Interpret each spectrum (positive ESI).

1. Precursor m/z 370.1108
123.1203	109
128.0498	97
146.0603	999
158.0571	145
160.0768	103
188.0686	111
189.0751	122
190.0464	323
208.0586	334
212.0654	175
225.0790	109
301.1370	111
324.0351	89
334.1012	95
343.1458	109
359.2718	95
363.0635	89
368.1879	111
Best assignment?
Neutral losses: C6H10O5 to 208.0586, C6H12O6 to 190.0464. By mass alone: 128.0498 C9H6N+. Formula candidates: C14H21NNaO9+ 0.12. Eluted at 0.7 min.

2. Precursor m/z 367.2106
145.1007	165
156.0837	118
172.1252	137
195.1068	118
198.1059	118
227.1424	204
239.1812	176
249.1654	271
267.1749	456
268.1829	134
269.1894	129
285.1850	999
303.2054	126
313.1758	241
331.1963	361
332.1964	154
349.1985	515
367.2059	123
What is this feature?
Ion formula probably C20H31O6+. Eluted at 1.2 min.

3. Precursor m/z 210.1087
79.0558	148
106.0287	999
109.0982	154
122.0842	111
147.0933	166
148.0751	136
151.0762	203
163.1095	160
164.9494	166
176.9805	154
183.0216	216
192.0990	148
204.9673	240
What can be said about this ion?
Ion formula probably C9H17NNaO3+. Another ion of the same compound would help confirm this. Eluted at 0.7 min.

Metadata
Species: Homo sapiens
Instrument: maXis
Study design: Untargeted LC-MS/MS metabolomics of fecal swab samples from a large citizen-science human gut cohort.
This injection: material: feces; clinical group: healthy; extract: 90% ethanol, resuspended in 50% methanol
Title: AmericanGut3K dataset
